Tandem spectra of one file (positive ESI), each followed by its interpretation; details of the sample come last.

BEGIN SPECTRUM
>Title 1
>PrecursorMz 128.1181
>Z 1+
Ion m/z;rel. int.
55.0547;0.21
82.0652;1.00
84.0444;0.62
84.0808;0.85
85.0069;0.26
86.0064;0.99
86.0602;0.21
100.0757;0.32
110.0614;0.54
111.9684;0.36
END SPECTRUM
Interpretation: Ion formula C6H14N3+; adduct and structure open. A better scan would help confirm this. Some main peaks are unassigned, so the spectrum may be mixed. Elutes at 2.9 min.

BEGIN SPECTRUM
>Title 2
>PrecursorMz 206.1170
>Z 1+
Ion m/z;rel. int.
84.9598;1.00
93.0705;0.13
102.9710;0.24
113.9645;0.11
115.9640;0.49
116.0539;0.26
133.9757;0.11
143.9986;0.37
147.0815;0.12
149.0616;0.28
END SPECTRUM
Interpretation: Best ion formula, uncertain: C12H16NO2+. Some main peaks are unassigned, so the spectrum may be mixed. Elutes at 2.9 min.

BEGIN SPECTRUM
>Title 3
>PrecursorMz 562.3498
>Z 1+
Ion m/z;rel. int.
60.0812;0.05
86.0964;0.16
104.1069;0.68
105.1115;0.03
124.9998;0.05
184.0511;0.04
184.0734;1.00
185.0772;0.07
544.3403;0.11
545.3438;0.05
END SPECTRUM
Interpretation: Likely the lipid PC 20:2 (C28H52NO8P, [M+H]+). Elutes at 3.0 min.
Assigned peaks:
  60.0812 C3H10N+
  86.0964 C5H12N+
  104.1069 C5H14NO+
  124.9998 C2H6O4P+
  184.0734 C5H15NO4P+
  544.3403 C28H51NO7P+ (H2O lost)

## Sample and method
Sample origin: Mus musculus
Instrument: Q-Exactive
Study design: Blood from the portal vein of male LDLR knockout mice on a high-fat diet was profiled by untargeted LC-MS. Mice were exposed to either air or intermittent hypoxia (IHH) for 4, 6 or 8 weeks.
Preparation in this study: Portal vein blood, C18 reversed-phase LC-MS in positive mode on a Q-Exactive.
Sample: latitude and longitude as deposited: 32.84 N, 117.26 W; method: C18 reversed-phase, positive mode, Q-Exactive; time: 4 weeks; treatment: air (control); genotype: LDLR knockout; medium: high-fat diet; material: portal vein blood
Data set: Mouse Blood Metabolites
